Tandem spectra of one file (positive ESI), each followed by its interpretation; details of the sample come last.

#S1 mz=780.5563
146.982  20%; 184.073  100%; 575.504  5%; 597.487  11%; 598.492  5%; 721.483  8% "C39H71NaO8P+ loss of C3H9N"; 722.485  4%; 780.554  10% "C42H80NNaO8P+ (precursor)"
Result: Best ion formula, uncertain: C42H80NNaO8P+. Class: Glycerophospholipids. Retention 8.1 min.

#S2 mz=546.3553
86.095  7% "C5H12N+"; 104.104  14%; 146.983  53%; 184.073  100%; 185.081  6% "C9H13O4+"; 186.076  9%; 241.121  5%; 295.084  7%; 337.203  6%; 341.307  39%; 342.315  14%; 487.278  29% "C23H45NaO7P+ loss of C3H9N"; 487.364  14%; 546.360  26%
Result: The ion is C26H54NNaO7P+. Class: Glycerophospholipids. A better scan would help confirm this. Retention 7.1 min.

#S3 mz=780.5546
146.982  86%; 184.073  100%; 575.504  18% "C37H67O4+"; 576.507  7%; 577.520  14% "C37H69O4+"; 597.487  39%; 598.491  15%; 599.501  23% "C39H67O4+ loss of C5H12NO4P"; 600.507  5%; 721.480  26% "C41H70O8P+ loss of C3H9N"; 722.483  12%; 723.494  18% "C41H72O8P+ loss of C3H7N"; 724.499  6%; 780.553  26% "C44H79NO8P+ (precursor)"
Result: A weak lead: PC 36:5, C44H78NO8P, [M+H]+. Retention 8.3 min.

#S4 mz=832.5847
146.982  19% "C2H5NaO4P+"; 184.073  100%; 185.077  7%; 478.327  5%; 502.334  10%; 649.520  11%; 650.520  6%; 773.505  5% "C43H75NaO8P+ loss of C3H9N"; 774.522  5%
Result: Best ion formula, uncertain: C46H84NNaO8P+. Class: Glycerophospholipids. Retention 7.4 min.

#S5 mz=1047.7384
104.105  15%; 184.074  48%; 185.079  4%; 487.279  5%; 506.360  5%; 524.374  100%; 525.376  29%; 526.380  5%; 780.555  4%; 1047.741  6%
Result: The ion is C52H109N2O14P2+. Another ion of the same compound would help confirm this. Much of the strong signal is not assigned to this ion. Retention 7.3 min.

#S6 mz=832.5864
146.982  36%; 184.074  100%; 627.536  9%; 646.494  4%; 647.497  5%; 649.518  40%; 650.523  19%; 651.533  5%; 771.494  5%; 772.497  4%; 773.513  24% "C43H75NaO8P+ loss of C3H9N"; 774.516  14%; 832.586  36% "C46H84NNaO8P+ (precursor)"
Result: Best ion formula, uncertain: C46H84NNaO8P+. Class: Glycerophospholipids. Retention 7.9 min.

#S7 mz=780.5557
146.982  24% "C2H5NaO4P+"; 184.073  100%; 575.507  7% "C37H67O4+"; 597.488  13%; 598.491  6%; 599.501  5%; 721.481  10% "C39H71NaO8P+ loss of C3H9N"; 722.483  4%; 780.554  10% "C42H80NNaO8P+ (precursor)"
Result: Best ion formula, uncertain: C42H80NNaO8P+. Class: Glycerophospholipids. Retention 8.1 min.

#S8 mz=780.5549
146.982  74% "C4H4O4P+"; 184.073  100%; 575.507  25% "C37H67O4+"; 576.508  9%; 597.488  52%; 598.491  22%; 599.499  8%; 721.481  37% "C41H70O8P+ loss of C3H9N"; 722.482  14%; 723.490  4% "C41H72O8P+ loss of C3H7N"; 780.555  37% "C44H79NO8P+ (precursor)"
Result: A weak lead: PC 36:5, C44H78NO8P, [M+H]+. Retention 7.5 min.

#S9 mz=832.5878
146.983  20%; 184.074  100%; 185.078  7%; 627.534  5%; 646.494  6%; 649.521  22%; 650.521  15%; 773.513  15% "C43H75NaO8P+ loss of C3H9N"; 774.522  8%; 775.523  4% "C43H77NaO8P+ loss of C3H7N"; 832.583  12% "C46H84NNaO8P+ (precursor)"
Result: Best ion formula, uncertain: C46H84NNaO8P+. Class: Glycerophospholipids. Retention 7.7 min.

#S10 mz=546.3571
86.096  4% "C5H12N+"; 104.107  17% "C5H14NO+"; 125.001  6% "C2H6O4P+"; 146.982  20%; 184.073  100%; 185.078  5%; 339.290  16% "C21H39O3+"; 340.293  5%; 485.266  9%; 546.361  5%
Result: Probably LPC 20:3, C28H52NO7P, as [M+H]+. Retention 6.6 min.

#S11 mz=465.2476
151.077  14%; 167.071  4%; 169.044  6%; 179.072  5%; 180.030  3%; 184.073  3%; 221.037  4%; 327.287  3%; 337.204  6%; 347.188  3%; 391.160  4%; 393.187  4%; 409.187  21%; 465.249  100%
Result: Mass differences fit C4H8 to 409.187. No formula scored well. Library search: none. Retention 6.9 min.

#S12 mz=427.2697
123.082  10%; 149.061  22% "C9H9O2+"; 151.040  16% "C8H7O3+"; 151.075  12% "C9H11O2+"; 167.068  30% "C9H11O3+"; 169.051  11% "C8H9O4+"; 177.056  8% "C10H9O3+"; 179.033  100% "C9H7O4+"; 180.036  8%; 195.065  31% "C10H11O4+"; 196.073  7%; 213.072  9%; 221.044  55% "C11H9O5+"; 223.060  18% "C11H11O5+"
Result: Best ion formula, uncertain: C23H39O7+. Retention 8.3 min.

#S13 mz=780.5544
146.982  100%; 184.073  63%; 575.505  27% "C37H67O4+"; 576.508  10%; 577.519  14% "C37H69O4+"; 597.487  55%; 598.491  23%; 599.502  26% "C39H67O4+ loss of C5H12NO4P"; 600.507  7%; 721.480  39% "C41H70O8P+ loss of C3H9N"; 722.483  19%; 723.495  22% "C41H72O8P+ loss of C3H7N"; 724.499  6%; 780.555  46% "C44H79NO8P+ (precursor)"
Result: Best ion formula, uncertain: C44H79NO8P+. Class: Glycerophospholipids. Retention 8.2 min.

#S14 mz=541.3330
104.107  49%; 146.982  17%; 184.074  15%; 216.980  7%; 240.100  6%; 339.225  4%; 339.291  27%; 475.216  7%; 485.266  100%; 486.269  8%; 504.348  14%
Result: Mass differences fit C4H8 to 485.266. Fragments with one fitting formula: 104.107 C5H14NO+. Commonly read as 104.107 (choline), though other structures fit. No formula scored well. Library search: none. Retention 6.7 min.

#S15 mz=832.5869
146.982  19% "C2H5NaO4P+"; 184.074  100%; 185.076  7%; 649.518  20%; 650.526  9%; 773.514  10% "C43H75NaO8P+ loss of C3H9N"; 774.516  6%; 832.592  11%
Result: Best ion formula, uncertain: C46H84NNaO8P+. Class: Glycerophospholipids. Retention 8.0 min.

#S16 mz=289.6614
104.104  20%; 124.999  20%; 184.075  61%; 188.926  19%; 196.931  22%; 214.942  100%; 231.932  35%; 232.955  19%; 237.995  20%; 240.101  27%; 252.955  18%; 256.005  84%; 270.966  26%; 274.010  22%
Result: No formula scored well. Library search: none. Retention 6.7 min.

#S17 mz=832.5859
146.982  82% "C2H5NaO4P+"; 184.073  78%; 341.303  13% "C21H41O3+"; 627.534  22%; 628.537  8%; 647.503  12%; 649.518  100%; 650.524  44%; 651.527  13%; 773.513  57% "C43H75NaO8P+ loss of C3H9N"; 774.518  27%; 775.525  9% "C43H77NaO8P+ loss of C3H7N"; 830.568  8%; 832.585  59% "C46H84NNaO8P+ (precursor)"
Result: Best ion formula, uncertain: C46H84NNaO8P+. Class: Glycerophospholipids. Retention 8.2 min.

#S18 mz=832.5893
146.982  23%; 184.074  100%; 185.078  6%; 649.519  26%; 650.524  13%; 773.513  13% "C43H75NaO8P+ loss of C3H9N"; 832.592  11%
Result: Best ion formula, uncertain: C46H84NNaO8P+. Class: Glycerophospholipids. Retention 8.0 min.

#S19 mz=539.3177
104.108  51% "C5H14NO+"; 146.980  21%; 184.074  21%; 190.963  4%; 193.088  5%; 337.213  5%; 337.275  26%; 359.032  5%; 473.196  8%; 474.191  5%; 483.249  100%; 484.256  8%; 502.327  6% "C26H49NO6P+ loss of NNa"; 509.279  5% "C24H43N2NaO6P+ loss of C2H6"
Result: Likely formula C26H49N2O6P ([M+Na]+, ion C26H49N2NaO6P+). Another ion of the same compound would help confirm this. Retention 6.4 min.

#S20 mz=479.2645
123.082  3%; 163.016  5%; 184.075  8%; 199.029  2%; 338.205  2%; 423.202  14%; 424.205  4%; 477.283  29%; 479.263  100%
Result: Best ion formula, uncertain: C24H40NaO8+. Another ion of the same compound would help confirm this. Retention 7.0 min.

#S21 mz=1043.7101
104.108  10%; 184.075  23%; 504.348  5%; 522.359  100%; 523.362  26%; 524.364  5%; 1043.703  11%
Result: The ion is C52H105N2O14P2+. Much of the strong signal is not assigned to this ion. Retention 6.7 min.

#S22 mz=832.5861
146.981  30% "C2H5NaO4P+"; 184.073  100%; 185.075  7%; 627.533  7%; 647.506  5%; 649.522  37%; 650.521  17%; 651.527  6%; 773.516  19% "C43H75NaO8P+ loss of C3H9N"; 774.516  9%; 832.590  21% "C46H84NNaO8P+ (precursor)"
Result: Best ion formula, uncertain: C46H84NNaO8P+. Class: Glycerophospholipids. Retention 7.9 min.

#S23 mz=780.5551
86.096  5% "C5H12N+"; 146.982  71%; 164.991  5%; 184.073  100%; 465.244  5%; 575.504  23% "C37H67O4+"; 576.507  11%; 597.488  51%; 598.492  23%; 599.500  6%; 721.484  34% "C41H70O8P+ loss of C3H9N"; 722.486  15%; 723.491  7%; 780.555  38% "C44H79NO8P+ (precursor)"
Result: A weak lead: PC 36:5, C44H78NO8P, [M+H]+. Retention 7.5 min.

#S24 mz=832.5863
146.984  18% "C4H4O4P+"; 184.073  100%; 185.078  6%; 502.338  8%; 649.515  14%; 650.524  6%; 773.515  5% "C43H75NaO8P+ loss of C3H9N"; 832.591  4%
Result: Best ion formula, uncertain: C46H84NNaO8P+. Class: Glycerophospholipids. Retention 7.4 min.

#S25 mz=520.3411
104.107  15% "C5H14NO+"; 125.000  5% "C2H6O4P+"; 146.982  11%; 184.073  100%; 185.076  5%; 313.274  14% "C19H37O3+"; 459.251  6%; 520.341  7% "C26H51NO7P+ (precursor)"
Result: A weak lead: LPC 18:2, C26H50NO7P, [M+H]+. Retention 6.4 min.

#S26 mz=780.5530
146.982  27% "C2H5NaO4P+"; 184.074  100%; 575.505  9%; 597.487  15%; 598.487  6%; 721.481  10% "C39H71NaO8P+ loss of C3H9N"; 722.483  8%; 780.555  11% "C42H80NNaO8P+ (precursor)"
Result: Best ion formula, uncertain: C42H80NNaO8P+. Class: Glycerophospholipids. Retention 6.9 min.

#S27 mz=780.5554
146.981  39% "C2H5NaO4P+"; 184.074  100%; 299.064  7%; 575.506  11% "C37H67O4+"; 597.490  24%; 598.490  8%; 721.483  16% "C39H71NaO8P+ loss of C3H9N"; 722.484  6%; 780.555  17% "C42H80NNaO8P+ (precursor)"
Result: Best ion formula, uncertain: C42H80NNaO8P+. Class: Glycerophospholipids. Retention 7.3 min.

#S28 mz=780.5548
86.097  4% "C5H12N+"; 146.982  100% "C4H4O4P+"; 184.074  45%; 465.240  5% "C25H38O6P+"; 575.506  32% "C37H67O4+"; 576.508  12%; 577.518  7% "C37H69O4+"; 597.488  66%; 598.491  27%; 599.500  14%; 721.481  50% "C41H70O8P+ loss of C3H9N"; 722.485  23%; 723.495  13% "C41H72O8P+ loss of C3H7N"; 780.554  56% "C44H79NO8P+ (precursor)"
Result: A weak lead: PC 36:5, C44H78NO8P, [M+H]+. Retention 7.9 min.

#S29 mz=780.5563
146.982  23% "C2H5NaO4P+"; 184.074  100%; 575.504  8%; 597.487  13%; 598.497  6%; 721.482  10% "C39H71NaO8P+ loss of C3H9N"; 722.481  8%; 780.558  14% "C42H80NNaO8P+ (precursor)"
Result: Best ion formula, uncertain: C42H80NNaO8P+. Class: Glycerophospholipids. Retention 6.8 min.

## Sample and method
Organism or sample type: Homo sapiens
Mass spectrometer: maXis
Material: plasma
Dataset: S aureus infection biomarkers
Tags: GNPS, Metabolomics, plasma, human
MassIVE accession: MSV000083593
